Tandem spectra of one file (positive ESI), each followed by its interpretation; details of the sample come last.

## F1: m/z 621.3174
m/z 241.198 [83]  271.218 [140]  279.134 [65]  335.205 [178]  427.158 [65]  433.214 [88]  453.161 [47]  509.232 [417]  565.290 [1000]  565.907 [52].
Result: Likely formula C33H50O7P2 ([M+H]+, ion C33H51O7P2+). This scan alone may not settle the call. Confidence 0.89. Elutes at 78.4 min.
Possible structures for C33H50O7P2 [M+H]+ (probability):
CC(C)(C)c1ccc(OP2OCC3(CO2)COP(=O)(Oc2ccc(C(C)(C)C)cc2C(C)(C)C)OC3)c(C(C)(C)C)c1 (29%)
CC(C)(C)c1ccc(OP2(=O)OCC3(CO2)COP(=O)(c2ccc(C(C)(C)C)cc2C(C)(C)C)OC3)c(C(C)(C)C)c1 (in silico) (3%)
something else (68%)

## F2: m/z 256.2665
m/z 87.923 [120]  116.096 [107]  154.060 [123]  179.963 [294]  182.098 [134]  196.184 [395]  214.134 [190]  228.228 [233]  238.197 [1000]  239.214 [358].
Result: Best ion formula, uncertain: C16H34NO+. Possibly formed in the source. Some main peaks are unassigned, so the spectrum may be mixed. Elutes at 77.1 min.

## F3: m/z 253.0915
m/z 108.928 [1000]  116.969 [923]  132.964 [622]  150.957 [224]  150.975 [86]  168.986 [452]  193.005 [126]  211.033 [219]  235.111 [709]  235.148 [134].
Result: Formula: undetermined. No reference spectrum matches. Elutes at 83.2 min.

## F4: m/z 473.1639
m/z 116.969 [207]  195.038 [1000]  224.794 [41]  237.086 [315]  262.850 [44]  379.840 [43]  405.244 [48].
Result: Tentative formulas, best first: C24H24F3N4OS+, score 0.30. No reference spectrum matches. Elutes at 82.6 min.

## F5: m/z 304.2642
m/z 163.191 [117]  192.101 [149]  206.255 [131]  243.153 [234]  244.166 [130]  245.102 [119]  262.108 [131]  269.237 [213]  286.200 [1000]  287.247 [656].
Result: Ion formula C18H35NNaO+; adduct and structure open. Another ion of the same compound would help confirm this. Some main peaks are unassigned, so the spectrum may be mixed. Elutes at 81.2 min.

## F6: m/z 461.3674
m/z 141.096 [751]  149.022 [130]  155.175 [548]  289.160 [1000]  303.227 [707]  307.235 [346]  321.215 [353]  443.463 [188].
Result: Best ion formula, uncertain: C29H49O4+. This scan alone may not settle the call. Some main peaks are unassigned, so the spectrum may be mixed. Elutes at 77.2 min.

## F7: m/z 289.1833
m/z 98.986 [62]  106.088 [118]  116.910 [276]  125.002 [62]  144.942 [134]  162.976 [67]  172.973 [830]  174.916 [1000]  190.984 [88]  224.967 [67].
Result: Best ion formula, uncertain: C18H25O3+. This scan alone may not settle the call. Elutes at 79.2 min.

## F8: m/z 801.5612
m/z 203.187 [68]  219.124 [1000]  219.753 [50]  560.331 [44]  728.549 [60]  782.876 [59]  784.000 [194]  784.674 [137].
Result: [M+NH4]+ of C48H69N3O6, probably Irganox 3114, CC(C)(C)c1cc(Cn2c(=O)n(Cc3cc(C(C)(C)C)c(O)c(C(C)(C)C)c3)c(=O)n(Cc3cc(C(C)(C)C)c(O)c(C(C)(C)C)c3)c2=O)cc(C(C)(C)C)c1O. This scan alone may not settle the call. Confidence 0.71. Elutes at 77.3 min.
Possible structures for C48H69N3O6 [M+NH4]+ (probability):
Irganox 3114, CC(C)(C)c1cc(Cn2c(=O)n(Cc3cc(C(C)(C)C)c(O)c(C(C)(C)C)c3)c(=O)n(Cc3cc(C(C)(C)C)c(O)c(C(C)(C)C)c3)c2=O)cc(C(C)(C)C)c1O (71%)
something else (29%)

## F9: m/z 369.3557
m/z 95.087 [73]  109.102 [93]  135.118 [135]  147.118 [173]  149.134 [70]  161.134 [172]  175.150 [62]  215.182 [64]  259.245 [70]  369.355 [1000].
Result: Main product ions: 161.134 C12H17+, 147.118 C11H15+. Tentatively 5beta-cholestane-3alpha,7alpha-diol, CC(C)CCCC(C)C1CCC2C3C(O)CC4CC(O)CCC4(C)C3CCC12C or a related isomer (C27H48O2, [M+H-2H2O]+). Confidence 0.51. Elutes at 76.7 min.
Possible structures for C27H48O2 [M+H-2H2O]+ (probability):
5-beta-cholestan-3-beta,6-beta-diol, CC(C)CCCC(C)C1CCC2C3CC(O)C4CC(O)CCC4(C)C3CCC12C (13%)
CC(C)CCCC(C)C1CCC2C3CCC4CC(O)CC(O)C4(C)C3CCC12C (6%)
5beta-cholestane-3alpha,7alpha-diol, CC(C)CCCC(C)C1CCC2C3C(O)CC4CC(O)CCC4(C)C3CCC12C (5%)
5alpha-Hydroxycholesterol, CC(C)CCCC(C)C1CCC2C3CCC4(O)CC(O)CCC4(C)C3CCC12C (5%)
something else (71%)

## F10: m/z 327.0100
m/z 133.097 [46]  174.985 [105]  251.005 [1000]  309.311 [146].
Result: Best ion formula, uncertain: C9H19Cl3O4P+. This scan alone may not settle the call. Some main peaks are unassigned, so the spectrum may be mixed. Elutes at 80.3 min.

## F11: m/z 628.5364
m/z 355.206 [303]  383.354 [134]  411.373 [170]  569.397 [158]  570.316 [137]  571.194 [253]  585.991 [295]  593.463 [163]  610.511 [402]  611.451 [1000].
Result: Likely inorganic or metal-containing ion. This scan alone may not settle the call. Confidence 0.78. Elutes at 82.7 min.

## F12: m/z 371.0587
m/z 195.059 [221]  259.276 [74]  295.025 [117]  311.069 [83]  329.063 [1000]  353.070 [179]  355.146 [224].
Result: Tentative formulas, best first: C14H15N2O8S+, score 0.15. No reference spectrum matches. Elutes at 81.7 min.

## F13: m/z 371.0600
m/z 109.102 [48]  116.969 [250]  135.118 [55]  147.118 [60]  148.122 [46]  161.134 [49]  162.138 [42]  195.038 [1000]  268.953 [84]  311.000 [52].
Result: Likely metal adduct ion. This scan alone may not settle the call. Confidence 0.74. Elutes at 76.3 min.

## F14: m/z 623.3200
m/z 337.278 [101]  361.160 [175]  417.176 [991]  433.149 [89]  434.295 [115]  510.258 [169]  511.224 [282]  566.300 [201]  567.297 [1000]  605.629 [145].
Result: Best ion formula, uncertain: C33H51O7P2+. The selected precursor is its M+2 isotope peak. Elutes at 77.1 min.

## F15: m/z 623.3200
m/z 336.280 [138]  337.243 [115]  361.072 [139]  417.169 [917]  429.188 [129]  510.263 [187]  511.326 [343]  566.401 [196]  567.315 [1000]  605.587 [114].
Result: Best ion formula, uncertain: C33H51O7P2+. The selected precursor is its M+2 isotope peak. Elutes at 81.5 min.

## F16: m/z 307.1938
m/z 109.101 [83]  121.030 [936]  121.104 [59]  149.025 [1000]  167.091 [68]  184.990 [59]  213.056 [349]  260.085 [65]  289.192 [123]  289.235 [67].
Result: Fragments with one fitting formula: 121.104 C9H13+. Formula: undetermined. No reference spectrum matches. Elutes at 79.1 min.

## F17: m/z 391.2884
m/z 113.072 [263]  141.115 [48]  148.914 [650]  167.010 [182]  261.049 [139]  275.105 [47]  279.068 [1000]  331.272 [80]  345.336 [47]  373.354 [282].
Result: Best ion formula, uncertain: C24H39O4+. This scan alone may not settle the call. Some main peaks are unassigned, so the spectrum may be mixed. Elutes at 76.4 min.

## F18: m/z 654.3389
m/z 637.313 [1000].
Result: Precursor loses NH3 to 637.313. Tentative formulas, best first: C42H44N3O4+, score 0.32; C35H48N3O9+, score 0.13. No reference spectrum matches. Elutes at 79.0 min.

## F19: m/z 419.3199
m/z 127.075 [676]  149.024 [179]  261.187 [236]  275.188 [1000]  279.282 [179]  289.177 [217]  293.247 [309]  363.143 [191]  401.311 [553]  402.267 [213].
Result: Precursor loses H2O to 401.311. Formula: undetermined. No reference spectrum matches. Elutes at 76.9 min.

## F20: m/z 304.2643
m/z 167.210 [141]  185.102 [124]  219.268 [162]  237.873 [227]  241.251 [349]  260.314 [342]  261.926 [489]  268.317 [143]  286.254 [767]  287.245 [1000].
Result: Precursor loses H2O to 286.254. Ion formula C18H35NNaO+; adduct and structure open. Another ion of the same compound would help confirm this. Some main peaks are unassigned, so the spectrum may be mixed. Elutes at 83.3 min.

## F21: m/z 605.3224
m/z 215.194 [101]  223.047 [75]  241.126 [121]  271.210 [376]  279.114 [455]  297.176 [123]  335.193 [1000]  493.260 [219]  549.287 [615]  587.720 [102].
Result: [M+H]+ of C33H50O6P2, probably Bis (2,4-di-tert-butylphenyl) pentaerythritol diphosphite, CC(C)(C)c1ccc(OP2OCC3(CO2)COP(Oc2ccc(C(C)(C)C)cc2C(C)(C)C)OC3)c(C(C)(C)C)c1. This scan alone may not settle the call. Confidence 0.73. Elutes at 78.9 min.
Possible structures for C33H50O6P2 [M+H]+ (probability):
Bis (2,4-di-tert-butylphenyl) pentaerythritol diphosphite, CC(C)(C)c1ccc(OP2OCC3(CO2)COP(Oc2ccc(C(C)(C)C)cc2C(C)(C)C)OC3)c(C(C)(C)C)c1 (73%)
something else (27%)

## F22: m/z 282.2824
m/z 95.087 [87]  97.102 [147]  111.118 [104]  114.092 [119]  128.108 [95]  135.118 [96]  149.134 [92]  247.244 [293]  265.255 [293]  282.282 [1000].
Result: Precursor loses NH3 to 265.255, H2O + NH3 to 247.244. Peaks explained: 265.255 C18H33O+, 247.244 C18H31+, 97.102 C7H13+. Tentatively the lipid FA 18:1 amide (C18H35NO, [M+H]+). Confidence 0.53. Elutes at 78.3 min.

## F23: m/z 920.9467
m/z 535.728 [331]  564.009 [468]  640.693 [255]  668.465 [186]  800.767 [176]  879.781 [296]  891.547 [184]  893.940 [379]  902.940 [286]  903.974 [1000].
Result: Precursor loses H2O to 902.940, HCN to 893.940. Formula: undetermined. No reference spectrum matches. Elutes at 79.4 min.

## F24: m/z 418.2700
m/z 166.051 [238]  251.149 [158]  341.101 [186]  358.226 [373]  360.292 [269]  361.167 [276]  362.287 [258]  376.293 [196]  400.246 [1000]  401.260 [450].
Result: Formula: undetermined. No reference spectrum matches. Elutes at 80.7 min.

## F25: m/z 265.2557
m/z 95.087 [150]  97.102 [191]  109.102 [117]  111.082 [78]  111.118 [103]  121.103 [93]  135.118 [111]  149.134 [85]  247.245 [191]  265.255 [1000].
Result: Precursor loses H2O to 247.245. Peaks explained: 247.245 C18H31+, 97.102 C7H13+. Ion formula C18H33O+; adduct and structure open. Confidence 1.00. Elutes at 83.3 min.

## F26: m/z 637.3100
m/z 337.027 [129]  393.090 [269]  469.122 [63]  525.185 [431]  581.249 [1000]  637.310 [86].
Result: Precursor loses C4H8 to 581.249. Tentative formulas, best first: C29H49O15+, score 0.40. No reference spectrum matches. Elutes at 80.8 min.

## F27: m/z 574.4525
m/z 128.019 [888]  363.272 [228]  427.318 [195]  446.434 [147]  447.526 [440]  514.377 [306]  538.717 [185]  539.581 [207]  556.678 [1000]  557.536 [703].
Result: Best ion formula, uncertain: C35H60NO5+. This scan alone may not settle the call. Some main peaks are unassigned, so the spectrum may be mixed. Elutes at 81.1 min.

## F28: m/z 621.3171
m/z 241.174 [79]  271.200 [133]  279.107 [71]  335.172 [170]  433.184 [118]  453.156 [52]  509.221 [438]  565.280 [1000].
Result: Ion formula C33H51O7P2+; adduct and structure open. This scan alone may not settle the call. Elutes at 76.2 min.

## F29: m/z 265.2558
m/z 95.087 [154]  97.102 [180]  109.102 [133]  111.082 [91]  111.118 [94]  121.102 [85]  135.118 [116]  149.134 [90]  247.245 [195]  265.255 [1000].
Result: Precursor loses H2O to 247.245. Assigned ions: 247.245 C18H31+, 135.118 C10H15+, 111.118 C8H15+, 109.102 C8H13+, 97.102 C7H13+, 95.087 C7H11+. Ion formula C18H33O+; adduct and structure open. Confidence 1.00. Elutes at 82.2 min.

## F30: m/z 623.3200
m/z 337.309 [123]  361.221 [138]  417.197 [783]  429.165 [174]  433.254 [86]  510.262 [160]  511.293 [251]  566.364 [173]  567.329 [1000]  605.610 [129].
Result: Best ion formula, uncertain: C33H51O7P2+. The selected precursor is its M+2 isotope peak. Elutes at 83.2 min.

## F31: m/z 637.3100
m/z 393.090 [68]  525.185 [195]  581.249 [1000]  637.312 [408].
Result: Precursor loses C4H8 to 581.249. Tentative formulas, best first: C29H49O15+, score 0.39. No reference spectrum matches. Elutes at 76.5 min.

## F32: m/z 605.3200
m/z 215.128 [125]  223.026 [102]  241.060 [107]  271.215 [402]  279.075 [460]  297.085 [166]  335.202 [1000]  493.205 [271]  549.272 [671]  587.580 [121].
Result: Ion formula C33H51O6P2+; adduct and structure open. This scan alone may not settle the call. Elutes at 75.7 min.

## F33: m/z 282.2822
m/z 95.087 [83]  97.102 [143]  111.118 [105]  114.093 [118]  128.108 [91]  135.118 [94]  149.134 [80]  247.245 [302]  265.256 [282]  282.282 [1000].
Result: Precursor loses NH3 to 265.256, H2O + NH3 to 247.245. Fragment formulas: 265.256 C18H33O+, 247.245 C18H31+. Tentatively the lipid FA 18:1 amide (C18H35NO, [M+H]+). Confidence 0.53. Elutes at 76.2 min.

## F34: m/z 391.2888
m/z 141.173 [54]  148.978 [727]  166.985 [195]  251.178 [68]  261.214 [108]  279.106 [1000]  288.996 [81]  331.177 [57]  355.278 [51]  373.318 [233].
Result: Best ion formula, uncertain: C24H39O4+. This scan alone may not settle the call. Some main peaks are unassigned, so the spectrum may be mixed. Elutes at 78.8 min.

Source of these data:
Source: Mus musculus
Mass spectrometer: LTQ Orbitrap Velos
Preparation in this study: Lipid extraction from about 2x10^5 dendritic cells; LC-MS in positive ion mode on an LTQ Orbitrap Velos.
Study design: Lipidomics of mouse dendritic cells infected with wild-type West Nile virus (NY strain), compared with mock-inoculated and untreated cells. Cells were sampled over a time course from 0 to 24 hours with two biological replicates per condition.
Treatment: mock inoculum
Method: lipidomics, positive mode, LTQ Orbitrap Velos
Time: 8 h
Material: dendritic cells
Data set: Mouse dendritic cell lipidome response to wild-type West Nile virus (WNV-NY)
Keywords: omics, proteomics, West Nile virus
